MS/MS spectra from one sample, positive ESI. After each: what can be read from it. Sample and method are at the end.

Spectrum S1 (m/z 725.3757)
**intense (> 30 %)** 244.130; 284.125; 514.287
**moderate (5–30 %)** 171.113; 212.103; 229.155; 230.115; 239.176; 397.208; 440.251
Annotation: C32H53N8O11+; most likely C32H52N8O11 as [M+H]+. No structure assigned. It comes off at 297 s.
Fragment ions: 171.113: C8H15N2O2+; 212.103: C9H14N3O3+

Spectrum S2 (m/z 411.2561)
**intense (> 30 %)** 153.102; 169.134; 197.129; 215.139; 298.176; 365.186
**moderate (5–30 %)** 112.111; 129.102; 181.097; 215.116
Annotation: C20H35N4O5+; most likely C20H34N4O5 as [M+H]+. No structure assigned. It comes off at 263 s.
Fragment ions: 112.111: C7H14N+; 129.102: C6H13N2O+; 153.102: C8H13N2O+; 169.134: C9H17N2O+; 181.097: C9H13N2O2+; 197.129: C10H17N2O2+; 215.116: C13H15N2O+; 215.139: C10H19N2O3+

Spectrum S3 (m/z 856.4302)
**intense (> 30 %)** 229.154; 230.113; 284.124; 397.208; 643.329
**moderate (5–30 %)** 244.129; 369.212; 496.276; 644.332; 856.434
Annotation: C37H62N9O14+; most likely C37H61N9O14 as [M+H]+. No structure assigned. It comes off at 277 s.
Candidates for C37H61N9O14 [M+H]+, with the chance of each: CCC(C)C(NC(=O)C(CCC(=O)O)NC(=O)CNC(=O)C1CCCN1C(=O)C(NC(=O)C(N)CC(N)=O)C(C)C)C(=O)NC(C(=O)NC(CCC(=O)O)C(=O)O)C(C)C (in silico), p=7%; CC(C)CC(NC(=O)C(CCC(=O)O)NC(=O)CNC(=O)C1CCCN1C(=O)C(NC(=O)C(N)CC(N)=O)C(C)C)C(=O)NC(C(=O)NC(CCC(=O)O)C(=O)O)C(C)C (in silico), p=4%; none of these, p=89%
Fragment ions: 229.154: C11H21N2O3+; 856.434: C37H62N9O14+ precursor

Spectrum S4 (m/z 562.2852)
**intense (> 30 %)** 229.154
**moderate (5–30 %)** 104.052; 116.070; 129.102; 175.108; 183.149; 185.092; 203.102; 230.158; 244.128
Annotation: C24H44N5O8S+; most likely C24H43N5O8S as [M+H]+. No structure assigned. It comes off at 294 s.
Fragment ions: 104.052: C4H10NS+; 116.070: C5H10NO2+; 129.102: C6H13N2O+; 175.108: C7H15N2O3+; 183.149: C10H19N2O+; 185.092: C8H13N2O3+; 203.102: C8H15N2O4+; 229.154: C11H21N2O3+; 244.128: C10H18N3O4+

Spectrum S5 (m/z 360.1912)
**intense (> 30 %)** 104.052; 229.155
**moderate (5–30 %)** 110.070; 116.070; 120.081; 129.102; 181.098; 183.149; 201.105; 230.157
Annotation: C16H30N3O4S+; most likely C16H29N3O4S as [M+H]+. No structure assigned. It comes off at 259 s.
Candidates for C16H29N3O4S [M+H]+, with the chance of each: Met-Pro-Ile, CCC(C)C(NC(=O)C1CCCN1C(=O)C(N)CCSC)C(=O)O, p=26%; Met-Pro-Leu, CSCCC(N)C(=O)N1CCCC1C(=O)NC(CC(C)C)C(=O)O, p=21%; none of these, p=53%
Fragment ions: 104.052: C4H10NS+; 110.070: C5H8N3+; 116.070: C5H10NO2+; 129.102: C6H13N2O+; 183.149: C10H19N2O+; 201.105: C9H17N2OS+; 229.155: C11H21N2O3+

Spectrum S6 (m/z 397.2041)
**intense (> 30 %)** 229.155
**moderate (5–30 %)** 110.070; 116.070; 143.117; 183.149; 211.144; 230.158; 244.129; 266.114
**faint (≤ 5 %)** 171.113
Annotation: C18H29N4O6+; most likely C18H28N4O6 as [M+H]+. No structure assigned. It comes off at 261 s.
Fragment ions: 110.070: C5H8N3+; 116.070: C5H10NO2+; 143.117: C7H15N2O+; 171.113: C8H15N2O2+; 183.149: C10H19N2O+; 211.144: C11H19N2O2+

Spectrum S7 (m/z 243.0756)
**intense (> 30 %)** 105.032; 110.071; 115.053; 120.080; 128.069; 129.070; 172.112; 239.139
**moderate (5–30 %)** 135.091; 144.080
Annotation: Tentative formulas, best first: C13H11N2O3+, score 0.36. It comes off at 271 s.

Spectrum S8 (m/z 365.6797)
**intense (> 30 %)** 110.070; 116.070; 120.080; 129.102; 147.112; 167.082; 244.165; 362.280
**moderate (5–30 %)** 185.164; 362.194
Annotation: Small ions: 116.070 C5H10NO2+. It comes off at 268 s.

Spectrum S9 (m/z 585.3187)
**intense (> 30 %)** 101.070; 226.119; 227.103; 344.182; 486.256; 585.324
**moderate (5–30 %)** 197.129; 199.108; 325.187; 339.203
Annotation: C26H45N6O9+; most likely C26H44N6O9 as [M+H]+. No structure assigned. This scan alone may not settle the call. It comes off at 247 s.
Candidates for C26H44N6O9 [M+H]+, with the chance of each: CC(C)CC(NC(=O)C(CCC(N)=O)NC(=O)C1CCCN1C(=O)C(N)C(C)C)C(=O)NC(CCC(=O)O)C(=O)O, p=21%; none of these, p=79%
Fragment ions: 101.070: C4H9N2O+; 197.129: C10H17N2O2+; 199.108: C9H15N2O3+; 486.256: C21H36N5O8+; 585.324: C26H45N6O9+ precursor

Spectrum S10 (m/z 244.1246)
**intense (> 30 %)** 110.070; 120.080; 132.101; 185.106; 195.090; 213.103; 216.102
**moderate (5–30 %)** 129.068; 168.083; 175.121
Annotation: Unknown. It comes off at 245 s.

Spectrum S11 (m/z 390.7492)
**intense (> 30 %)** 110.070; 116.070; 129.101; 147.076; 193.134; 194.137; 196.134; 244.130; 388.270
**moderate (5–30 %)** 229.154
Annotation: Small ions: 116.070 C5H10NO2+. It comes off at 265 s.

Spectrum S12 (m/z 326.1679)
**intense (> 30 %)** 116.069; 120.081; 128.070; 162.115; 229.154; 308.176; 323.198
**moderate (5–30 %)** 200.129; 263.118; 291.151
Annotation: Small ions: 116.069 C5H10NO2+. It comes off at 303 s.

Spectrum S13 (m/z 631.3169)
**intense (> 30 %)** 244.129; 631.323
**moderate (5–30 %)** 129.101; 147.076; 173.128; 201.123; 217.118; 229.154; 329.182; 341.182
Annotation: Tentative formulas, best first: C33H47N2O10+, score 0.12. It comes off at 248 s.

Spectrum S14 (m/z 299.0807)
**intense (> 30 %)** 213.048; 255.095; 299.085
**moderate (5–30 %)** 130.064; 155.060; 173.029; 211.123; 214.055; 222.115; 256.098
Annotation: Ion formula probably C16H15N2O2S+. It comes off at 281 s.
Fragment ions: 130.064: C9H8N+; 155.060: C10H7N2+; 211.123: C14H15N2+; 213.048: C12H9N2S+; 255.095: C15H15N2S+; 299.085: C16H15N2O2S+ precursor

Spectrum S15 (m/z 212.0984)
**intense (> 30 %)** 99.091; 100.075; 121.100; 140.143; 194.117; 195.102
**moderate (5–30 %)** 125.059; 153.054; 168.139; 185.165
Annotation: Ion formula probably C4H14N5O5+. Possibly formed in the source. Much of the strong signal is not assigned to this ion. It comes off at 303 s.

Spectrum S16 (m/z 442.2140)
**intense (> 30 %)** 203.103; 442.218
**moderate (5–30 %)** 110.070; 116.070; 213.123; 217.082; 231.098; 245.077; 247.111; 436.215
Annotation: Tentative formulas, best first: C24H32N3O3S+, score 0.15. Small ions: 116.070 C5H10NO2+. It comes off at 242 s.

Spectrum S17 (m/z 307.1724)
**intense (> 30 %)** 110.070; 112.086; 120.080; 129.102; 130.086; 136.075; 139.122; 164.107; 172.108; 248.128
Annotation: Tentative formulas, best first: C15H23N4O3+, score 0.44. It comes off at 244 s.

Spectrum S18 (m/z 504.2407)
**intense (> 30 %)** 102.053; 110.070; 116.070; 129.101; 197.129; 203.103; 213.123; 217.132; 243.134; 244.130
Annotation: Small ions: 116.070 C5H10NO2+, 102.053 C4H8NO2+. It comes off at 243 s.

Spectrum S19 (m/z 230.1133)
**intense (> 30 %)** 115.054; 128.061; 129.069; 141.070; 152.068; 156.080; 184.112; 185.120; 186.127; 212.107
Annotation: C14H16NO2+; most likely C14H15NO2 as [M+H]+. No structure assigned. It comes off at 255 s.
Fragment ions: 115.054: C9H7+; 129.069: C10H9+; 141.070: C11H9+; 152.068: C8H10NO2+; 156.080: C11H10N+; 184.112: C13H14N+; 186.127: C13H16N+; 212.107: C14H14NO+

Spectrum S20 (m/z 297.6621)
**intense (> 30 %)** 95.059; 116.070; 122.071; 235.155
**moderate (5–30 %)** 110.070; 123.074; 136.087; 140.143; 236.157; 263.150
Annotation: Unassigned. It comes off at 299 s.

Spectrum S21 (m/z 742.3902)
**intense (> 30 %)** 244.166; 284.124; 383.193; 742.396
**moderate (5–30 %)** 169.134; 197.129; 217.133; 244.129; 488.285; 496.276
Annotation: C33H56N7O12+; most likely C33H55N7O12 as [M+H]+. No structure assigned. This scan alone may not settle the call. It comes off at 265 s.
Candidates for C33H55N7O12 [M+H]+, with the chance of each: CCC(C)C(NC(=O)C(CCC(=O)O)NC(=O)CNC(=O)C1CCCN1C(=O)C(N)C(C)C)C(=O)NC(C(=O)NC(CCC(=O)O)C(=O)O)C(C)C, p=44%; none of these, p=56%
Fragment ions: 169.134: C9H17N2O+; 197.129: C10H17N2O2+; 217.133: C13H17N2O+; 742.396: C33H56N7O12+ precursor

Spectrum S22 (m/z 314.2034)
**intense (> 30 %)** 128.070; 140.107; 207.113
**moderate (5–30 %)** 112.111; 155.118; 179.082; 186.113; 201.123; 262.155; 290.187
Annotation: Ion formula C15H28N3O4+; adduct and structure open. This scan alone may not settle the call. It comes off at 264 s.
Fragment ions: 112.111: C7H14N+; 128.070: C6H10NO2+; 140.107: C8H14NO+; 155.118: C8H15N2O+; 186.113: C9H16NO3+; 201.123: C9H17N2O3+; 262.155: C14H20N3O2+

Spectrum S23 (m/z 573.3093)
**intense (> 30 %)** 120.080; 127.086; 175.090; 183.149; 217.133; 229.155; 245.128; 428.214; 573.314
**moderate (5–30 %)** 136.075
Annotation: C27H41N8O6+; most likely C27H40N8O6 as [M+H]+. No structure assigned. This scan alone may not settle the call. It comes off at 251 s.
Fragment ions: 127.086: C6H11N2O+; 136.075: C8H10NO+; 183.149: C10H19N2O+; 217.133: C13H17N2O+; 573.314: C27H41N8O6+ precursor

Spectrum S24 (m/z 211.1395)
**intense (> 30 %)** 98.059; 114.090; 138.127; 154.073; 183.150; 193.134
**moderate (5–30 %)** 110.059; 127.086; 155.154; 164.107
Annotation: Small ions: 155.154 C9H19N2+. It comes off at 262 s.

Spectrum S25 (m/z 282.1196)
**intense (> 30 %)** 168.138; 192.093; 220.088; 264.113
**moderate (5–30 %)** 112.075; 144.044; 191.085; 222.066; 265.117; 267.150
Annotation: Reads as calcium adduct ion (CaC13H24NOS+). It comes off at 282 s.

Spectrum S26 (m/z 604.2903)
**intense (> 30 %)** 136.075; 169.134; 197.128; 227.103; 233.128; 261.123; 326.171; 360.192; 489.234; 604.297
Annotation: [M+H]+ of C29H41N5O9; probably beta-casochemotide-1, CC(C)C(NC(=O)C1CCCN1C(=O)C(N)Cc1ccc(O)cc1)C(=O)NC(CCC(=O)O)C(=O)N1CCCC1C(=O)O or a near isomer. It comes off at 245 s.
Candidates for C29H41N5O9 [M+H]+, with the chance of each: beta-casochemotide-1, CC(C)C(NC(=O)C1CCCN1C(=O)C(N)Cc1ccc(O)cc1)C(=O)NC(CCC(=O)O)C(=O)N1CCCC1C(=O)O, p=74%; none of these, p=26%
Fragment ions: 136.075: C8H10NO+; 169.134: C9H17N2O+; 197.128: C10H17N2O2+; 489.234: C24H33N4O7+; 604.297: C29H42N5O9+ precursor

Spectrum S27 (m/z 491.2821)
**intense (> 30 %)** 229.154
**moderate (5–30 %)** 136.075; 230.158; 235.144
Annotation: Tentatively tyrosyl-l-valyl-l-prolyl-l-leucine, CC(C)CC(NC(=O)C1CCCN1C(=O)C(NC(=O)C(N)Cc1ccc(O)cc1)C(C)C)C(=O)O or a related isomer (C25H38N4O6, [M+H]+). It comes off at 286 s.
Candidates for C25H38N4O6 [M+H]+, with the chance of each: tyrosyl-l-valyl-l-prolyl-l-leucine, CC(C)CC(NC(=O)C1CCCN1C(=O)C(NC(=O)C(N)Cc1ccc(O)cc1)C(C)C)C(=O)O, p=42%; CCC(C)C(NC(=O)C1CCCN1C(=O)C(NC(=O)C(N)Cc1ccc(O)cc1)C(C)C)C(=O)O (in silico), p=9%; none of these, p=49%
Fragment ions: 136.075: C8H10NO+; 229.154: C11H21N2O3+

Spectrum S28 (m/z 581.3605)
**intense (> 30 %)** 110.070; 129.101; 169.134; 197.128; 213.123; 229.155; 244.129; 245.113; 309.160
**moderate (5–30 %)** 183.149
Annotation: No confident match or formula. It comes off at 304 s.

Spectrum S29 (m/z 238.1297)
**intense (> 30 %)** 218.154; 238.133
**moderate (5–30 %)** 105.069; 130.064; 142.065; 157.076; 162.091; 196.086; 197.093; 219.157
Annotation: Unassigned. It comes off at 302 s.

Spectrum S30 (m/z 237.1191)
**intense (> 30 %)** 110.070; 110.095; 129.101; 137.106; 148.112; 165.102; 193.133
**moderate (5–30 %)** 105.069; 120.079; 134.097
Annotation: Tentative formulas, best first: C12H17N2O3+, score 0.09. It comes off at 256 s.

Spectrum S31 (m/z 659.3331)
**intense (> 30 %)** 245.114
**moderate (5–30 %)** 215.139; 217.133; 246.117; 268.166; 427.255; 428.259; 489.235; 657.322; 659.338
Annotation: [M+H]+ of C32H46N6O9; probably CC(NC(=O)C(N)C(C)C)C(=O)N1CCCC1C(=O)NC(Cc1ccccc1)C(=O)N1CCCC1C(=O)NC(CCC(=O)O)C(=O)O or a near isomer. It comes off at 292 s.
Candidates for C32H46N6O9 [M+H]+, with the chance of each: CC(NC(=O)C(N)C(C)C)C(=O)N1CCCC1C(=O)NC(Cc1ccccc1)C(=O)N1CCCC1C(=O)NC(CCC(=O)O)C(=O)O, p=77%; none of these, p=23%
Fragment ions: 215.139: C10H19N2O3+; 217.133: C13H17N2O+; 659.338: C32H47N6O9+ precursor

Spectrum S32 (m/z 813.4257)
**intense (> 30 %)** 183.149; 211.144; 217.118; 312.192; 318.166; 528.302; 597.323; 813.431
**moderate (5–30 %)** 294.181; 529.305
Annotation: C36H61N8O13+; most likely C36H60N8O13 as [M+H]+. No structure assigned. It comes off at 274 s.
Fragment ions: 183.149: C10H19N2O+; 211.144: C11H19N2O2+; 813.431: C36H61N8O13+ precursor

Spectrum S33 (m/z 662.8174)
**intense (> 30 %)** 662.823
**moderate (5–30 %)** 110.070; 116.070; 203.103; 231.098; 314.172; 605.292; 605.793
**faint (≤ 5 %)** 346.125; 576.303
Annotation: Small ions: 116.070 C5H10NO2+. It comes off at 254 s.

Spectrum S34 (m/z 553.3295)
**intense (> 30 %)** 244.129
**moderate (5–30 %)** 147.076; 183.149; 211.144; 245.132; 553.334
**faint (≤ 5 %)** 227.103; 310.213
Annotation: Tentatively CC(C)CC(N)C(=O)N1CCCC1C(=O)NC(C(=O)N1CCCC1C(=O)NC(CCC(N)=O)C(=O)O)C(C)C or a related isomer (C26H44N6O7, [M+H]+). It comes off at 252 s.
Candidates for C26H44N6O7 [M+H]+, with the chance of each: CC(C)CC(N)C(=O)N1CCCC1C(=O)NC(C(=O)N1CCCC1C(=O)NC(CCC(N)=O)C(=O)O)C(C)C, p=54%; CCC(C)C(N)C(=O)N1CCCC1C(=O)NC(C(=O)N1CCCC1C(=O)NC(CCC(N)=O)C(=O)O)C(C)C (in silico), p=7%; none of these, p=39%
Fragment ions: 147.076: C5H11N2O3+; 183.149: C10H19N2O+; 211.144: C11H19N2O2+; 553.334: C26H45N6O7+ precursor

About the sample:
Sample origin: Photorhabdus or Xenorhabdus
Acquired on: impact
Preparation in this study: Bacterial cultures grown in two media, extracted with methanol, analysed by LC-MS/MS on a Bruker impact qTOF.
Material: bacterial culture extract
Extract: methanol
Method: Bruker impact qTOF LC-MS/MS
Study: PhotoXeno Thai screen
Tags: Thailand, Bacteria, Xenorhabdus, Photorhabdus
